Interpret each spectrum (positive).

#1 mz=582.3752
582.376	85	precursor
580.432	8
579.433	4
565.363	13
564.366	33	C28H55NO8P+ (loss of H2O)
478.342	6
477.336	14
411.362	4
410.363	9
399.367	6
398.373	25
397.367	100	C25H49O3+ (loss of C3H8NO6P)
341.306	5
260.054	10
173.021	14
155.010	4	C3H8O5P+
106.047	14
88.039	13	C3H6NO2+
What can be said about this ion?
Tentatively the lipid LPS 22:0 (C28H56NO9P, [M+H]+). Eluted at 637 s.

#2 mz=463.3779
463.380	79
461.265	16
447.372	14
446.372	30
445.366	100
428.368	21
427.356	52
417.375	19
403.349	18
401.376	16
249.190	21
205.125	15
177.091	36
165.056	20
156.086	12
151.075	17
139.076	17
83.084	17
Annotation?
Precursor loses H2O to 445.366, 2 H2O to 427.356. By mass alone: 151.075 C9H11O2+. No formula scored well. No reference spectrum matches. Eluted at 641 s.

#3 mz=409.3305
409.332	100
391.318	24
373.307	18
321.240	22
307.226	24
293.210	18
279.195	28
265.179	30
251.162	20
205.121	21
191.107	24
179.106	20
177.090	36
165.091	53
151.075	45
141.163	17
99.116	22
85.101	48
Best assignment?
Precursor loses H2O to 391.318. By mass alone: 165.091 C10H13O2+, 141.163 C10H21+, 99.116 C7H15+, 85.101 C6H13+. No formula scored well. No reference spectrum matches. Eluted at 648 s.

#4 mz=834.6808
432.315	10
431.312	100	C25H44NaO4+
410.332	14
409.331	40	C25H45O4+
391.322	4
251.166	4
181.086	4	C10H13O3+
179.108	3
165.088	4
151.074	4
113.131	3
What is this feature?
Tentatively the lipid HexCer 42:1;O2 (C48H93NO8, [M+Na]+). Another ion of the same compound would help confirm this. Eluted at 649 s.

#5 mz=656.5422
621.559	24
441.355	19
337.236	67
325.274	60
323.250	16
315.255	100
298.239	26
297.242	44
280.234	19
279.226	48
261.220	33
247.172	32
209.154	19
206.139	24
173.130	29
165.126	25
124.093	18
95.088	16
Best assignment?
Best ion formula, uncertain: C38H74NO7+. This scan alone may not settle the call. Eluted at 650 s.

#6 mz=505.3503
505.357	11
503.407	11
503.293	14
502.988	10
502.594	13
502.341	9
443.381	10
407.365	9
363.334	8
195.098	12
180.928	10
178.055	13
177.053	100	C10H9O3+
145.027	35	C9H5O2+
142.027	12
137.058	14
125.102	8
99.081	8
Which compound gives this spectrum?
Best ion formula, uncertain: C30H49O6+. Eluted at 653 s.

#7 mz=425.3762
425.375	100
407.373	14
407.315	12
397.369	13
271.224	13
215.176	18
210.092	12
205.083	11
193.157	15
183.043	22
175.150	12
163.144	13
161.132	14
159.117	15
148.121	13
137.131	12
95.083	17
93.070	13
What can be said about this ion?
Best ion formula, uncertain: C30H49O+. Eluted at 656 s.

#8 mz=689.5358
654.520	12	C42H70O5+•
653.511	43	C42H69O5+ (loss of 2 H2O)
387.250	9	C24H35O4+
373.275	11
358.335	8
357.278	8	C24H37O2+
356.267	31
355.261	100	C24H35O2+
337.255	20
315.259	12
313.273	18	C19H37O3+
298.243	8
247.168	8	C16H23O2+
245.149	10
213.164	11
159.116	12	C12H15+
147.115	8	C11H15+
145.098	11
Annotation?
Ion C42H73O7+, likely [M+H]+ of C42H72O7; structure open. This scan alone may not settle the call. Eluted at 659 s.

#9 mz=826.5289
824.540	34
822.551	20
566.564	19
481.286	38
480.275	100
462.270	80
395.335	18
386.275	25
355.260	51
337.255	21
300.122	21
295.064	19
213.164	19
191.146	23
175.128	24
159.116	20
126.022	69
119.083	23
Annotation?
By mass alone: 159.116 C12H15+. No formula scored well. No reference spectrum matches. Eluted at 659 s.

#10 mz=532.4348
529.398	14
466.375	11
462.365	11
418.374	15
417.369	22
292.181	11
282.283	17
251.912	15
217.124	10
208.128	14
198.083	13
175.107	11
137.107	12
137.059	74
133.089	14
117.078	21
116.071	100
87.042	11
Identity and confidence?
Best ion formula, uncertain: C33H58NO4+. Eluted at 659 s.

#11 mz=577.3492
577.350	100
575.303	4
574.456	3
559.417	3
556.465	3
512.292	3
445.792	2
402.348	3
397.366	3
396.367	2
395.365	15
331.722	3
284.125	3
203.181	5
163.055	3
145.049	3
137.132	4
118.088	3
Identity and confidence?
By mass alone: 137.132 C10H17+. No formula scored well. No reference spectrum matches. Eluted at 660 s.

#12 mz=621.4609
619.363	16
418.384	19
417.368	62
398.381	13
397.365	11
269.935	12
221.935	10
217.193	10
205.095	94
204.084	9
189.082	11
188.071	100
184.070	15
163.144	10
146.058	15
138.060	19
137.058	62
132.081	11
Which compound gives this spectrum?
By mass alone: 132.081 C9H10N+. No formula scored well. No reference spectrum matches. Eluted at 662 s.

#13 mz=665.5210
665.521	42	precursor
663.511	37
662.499	4
525.506	29
524.503	100	C33H66NO3+ (loss of C2H8NO4P)
523.488	17
522.490	45
506.491	9	C33H64NO2+ (loss of C2H10NO5P)
312.288	8	C19H38NO2+
What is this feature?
Tentatively the lipid PE-Cer 33:0;O3 (C35H73N2O7P, [M+H]+). Eluted at 663 s.

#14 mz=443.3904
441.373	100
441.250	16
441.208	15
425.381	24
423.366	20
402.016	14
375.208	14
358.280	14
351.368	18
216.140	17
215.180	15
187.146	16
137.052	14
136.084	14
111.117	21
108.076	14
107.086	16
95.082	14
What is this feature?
By mass alone: 111.117 C8H15+. No formula scored well. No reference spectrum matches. Eluted at 664 s.

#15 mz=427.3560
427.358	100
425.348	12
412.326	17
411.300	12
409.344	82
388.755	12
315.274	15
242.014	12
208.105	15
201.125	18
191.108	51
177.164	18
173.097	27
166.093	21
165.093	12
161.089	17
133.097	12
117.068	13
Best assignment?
Precursor loses H2O to 409.344. By mass alone: 133.097 C5H13N2O2+. No formula scored well. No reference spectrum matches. Eluted at 665 s.

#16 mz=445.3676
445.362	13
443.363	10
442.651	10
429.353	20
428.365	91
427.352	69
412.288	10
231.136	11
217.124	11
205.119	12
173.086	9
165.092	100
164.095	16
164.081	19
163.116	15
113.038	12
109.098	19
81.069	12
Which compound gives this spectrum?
Composition C29H49O3+; not identified further. This scan alone may not settle the call. Eluted at 669 s.

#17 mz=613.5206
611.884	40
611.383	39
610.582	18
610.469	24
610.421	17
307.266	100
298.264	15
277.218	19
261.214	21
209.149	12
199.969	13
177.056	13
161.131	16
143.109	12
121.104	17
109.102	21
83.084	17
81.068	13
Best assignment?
Best ion formula, uncertain: C40H69O4+. This scan alone may not settle the call. Much of the strong signal is not assigned to this ion. Eluted at 672 s.

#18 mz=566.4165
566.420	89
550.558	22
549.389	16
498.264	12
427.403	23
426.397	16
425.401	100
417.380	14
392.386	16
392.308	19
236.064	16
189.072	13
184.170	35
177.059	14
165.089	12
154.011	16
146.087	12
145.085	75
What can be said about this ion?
Precursor loses NH3 to 549.389. By mass alone: 145.085 C7H13O3+. No formula scored well. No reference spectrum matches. Eluted at 673 s.

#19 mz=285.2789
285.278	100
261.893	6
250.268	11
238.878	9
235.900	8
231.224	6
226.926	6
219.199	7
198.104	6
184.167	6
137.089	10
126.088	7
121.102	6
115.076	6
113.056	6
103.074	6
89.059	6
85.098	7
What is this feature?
Best ion formula, uncertain: C18H37O2+. This scan alone may not settle the call. Eluted at 675 s.

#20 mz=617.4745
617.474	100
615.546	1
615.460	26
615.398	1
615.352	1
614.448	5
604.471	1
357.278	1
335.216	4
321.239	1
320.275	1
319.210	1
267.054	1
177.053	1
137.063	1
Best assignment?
Best ion formula, uncertain: C36H66NaO6+. This scan alone may not settle the call. Eluted at 676 s.

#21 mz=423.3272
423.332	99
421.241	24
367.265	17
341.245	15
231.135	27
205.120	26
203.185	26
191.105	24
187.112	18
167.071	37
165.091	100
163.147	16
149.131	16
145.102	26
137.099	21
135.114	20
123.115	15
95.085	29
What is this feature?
Precursor loses C4H8 to 367.265. By mass alone: 95.085 C7H11+. No formula scored well. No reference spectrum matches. Eluted at 683 s.

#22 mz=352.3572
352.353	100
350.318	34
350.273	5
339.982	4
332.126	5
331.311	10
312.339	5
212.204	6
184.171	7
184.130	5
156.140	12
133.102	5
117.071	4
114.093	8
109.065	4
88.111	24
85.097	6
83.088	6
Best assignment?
By mass alone: 88.111 C5H14N+. No formula scored well. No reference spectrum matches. Eluted at 684 s.

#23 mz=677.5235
677.525	34	precursor
540.526	4
539.523	21
538.519	66	C34H68NO3+ (loss of C2H6NO4P)
537.507	26
536.504	100
520.505	5	C34H66NO2+ (loss of C2H8NO5P)
326.306	7
308.296	11
284.299	4
266.284	7	C18H36N+
Best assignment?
Tentatively the lipid PE-Cer 34:1;O3 (C36H73N2O7P, [M+H]+). Eluted at 688 s.

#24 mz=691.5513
689.509	7
655.532	13
638.518	5
637.524	10
373.274	6
357.284	5
356.263	23
355.262	100	C24H35O2+
337.257	8	C17H37O6+
283.256	5
273.189	7
264.271	9
245.153	10	C16H21O2+
213.165	8
161.133	7
159.116	6	C12H15+
135.118	5
121.102	7
Which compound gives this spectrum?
Best ion formula, uncertain: C42H75O7+. This scan alone may not settle the call. Eluted at 690 s.

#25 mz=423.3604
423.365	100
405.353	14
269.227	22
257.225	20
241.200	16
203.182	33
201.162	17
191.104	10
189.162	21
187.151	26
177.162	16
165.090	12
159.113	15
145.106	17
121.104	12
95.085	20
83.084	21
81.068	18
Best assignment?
By mass alone: 95.085 C7H11+. No formula scored well. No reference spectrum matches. Eluted at 693 s.

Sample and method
Sample origin: Mus musculus
Acquired on: maXis
Sample metadata: health: autism spectrum disorder model
Dataset: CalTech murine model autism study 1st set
